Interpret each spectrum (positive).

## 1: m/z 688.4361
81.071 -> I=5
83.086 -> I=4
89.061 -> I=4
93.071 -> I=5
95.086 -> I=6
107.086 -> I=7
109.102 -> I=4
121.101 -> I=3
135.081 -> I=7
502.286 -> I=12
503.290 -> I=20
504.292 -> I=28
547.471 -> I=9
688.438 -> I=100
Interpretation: By mass alone: 135.081 C9H11O+, 121.101 C9H13+, 109.102 C8H13+, 107.086 C8H11+, 95.086 C7H11+, 93.071 C7H9+. It comes off at 13.3 min.

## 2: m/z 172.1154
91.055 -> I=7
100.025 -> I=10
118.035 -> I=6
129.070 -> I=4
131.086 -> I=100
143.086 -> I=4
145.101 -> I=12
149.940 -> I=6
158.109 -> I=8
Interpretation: Ion formula probably C9H18NS+. The call may need more than this one scan. Some main peaks are unassigned, so the spectrum may be mixed. It comes off at 13.1 min.

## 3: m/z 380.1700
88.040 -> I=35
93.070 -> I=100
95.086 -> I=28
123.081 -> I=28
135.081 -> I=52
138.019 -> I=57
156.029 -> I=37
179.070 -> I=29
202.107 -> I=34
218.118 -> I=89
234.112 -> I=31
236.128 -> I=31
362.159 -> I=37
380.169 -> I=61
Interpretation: Likely formula C19H25NO7 ([M+H]+, ion C19H26NO7+). Estimated probability 0.78. It comes off at 13.5 min.
Assigned peaks: 380.169 C19H26NO7+ (precursor); 236.128 C13H18NO3+ loss of C6H8O4; 234.112 C13H16NO3+ loss of C6H10O4; 218.118 C13H16NO2+ loss of C6H10O5; 202.107 C9H16NO4+ loss of C10H10O3; 179.070 C10H11O3+; 156.029 C6H6NO4+; 138.019 C6H4NO3+; 135.081 C9H11O+; 123.081 C8H11O+; 95.086 C7H11+; 93.070 C7H9+; 88.040 C3H6NO2+

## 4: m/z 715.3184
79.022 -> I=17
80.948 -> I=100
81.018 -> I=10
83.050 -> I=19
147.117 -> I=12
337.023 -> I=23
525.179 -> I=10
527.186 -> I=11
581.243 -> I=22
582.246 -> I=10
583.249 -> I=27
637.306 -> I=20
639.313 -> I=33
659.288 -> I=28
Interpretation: By mass alone: 147.117 C11H15+, 83.050 C5H7O+. It comes off at 13.6 min.

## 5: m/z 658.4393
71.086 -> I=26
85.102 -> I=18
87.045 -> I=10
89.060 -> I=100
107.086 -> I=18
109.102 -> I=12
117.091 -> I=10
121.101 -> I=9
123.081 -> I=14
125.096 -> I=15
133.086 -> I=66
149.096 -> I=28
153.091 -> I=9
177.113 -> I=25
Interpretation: Ion formula probably C39H61O8+. The selected precursor is its M+1 isotope peak. Estimated probability 0.66. It comes off at 13.4 min.

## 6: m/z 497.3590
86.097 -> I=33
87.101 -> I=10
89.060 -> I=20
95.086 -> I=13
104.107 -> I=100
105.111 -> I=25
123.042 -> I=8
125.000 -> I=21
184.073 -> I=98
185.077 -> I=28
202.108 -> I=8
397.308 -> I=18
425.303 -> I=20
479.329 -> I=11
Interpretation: By mass alone: 104.107 C5H14NO+, 95.086 C7H11+, 89.060 C4H9O2+, 86.097 C5H12N+. It comes off at 13.3 min.

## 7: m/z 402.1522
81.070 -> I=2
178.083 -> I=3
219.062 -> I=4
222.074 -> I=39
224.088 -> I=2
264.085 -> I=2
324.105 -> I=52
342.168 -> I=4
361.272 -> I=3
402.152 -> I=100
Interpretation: Likely formula C19H25NO7 ([M+Na]+, ion C19H25NNaO7+). This ion alone may not settle the call. Estimated probability 0.79. It comes off at 13.2 min.
Assigned peaks: 402.152 C19H25NNaO7+ (precursor); 324.105 C13H19NNaO7+ loss of C6H6; 264.085 C11H15NNaO5+ loss of C8H10O2; 222.074 C9H13NNaO4+ loss of C10H12O3; 219.062 C10H12NaO4+ loss of C9H13NO3; 178.083 C8H13NNaO2+; 81.070 C6H9+

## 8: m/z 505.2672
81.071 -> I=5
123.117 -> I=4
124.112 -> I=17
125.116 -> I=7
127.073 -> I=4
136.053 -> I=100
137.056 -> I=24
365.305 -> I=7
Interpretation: Ranked ion formulas (unconfirmed): C23H42N2O8P+ (81% of fragment height); C28H38N2NaO5+ (86% of fragment height). By mass alone: 124.112 C8H14N+, 81.071 C6H9+. It comes off at 13.4 min.

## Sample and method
Source given for the study: Streptomyces
MS platform: Q Exactive
Sample: extract: methanol
Dataset: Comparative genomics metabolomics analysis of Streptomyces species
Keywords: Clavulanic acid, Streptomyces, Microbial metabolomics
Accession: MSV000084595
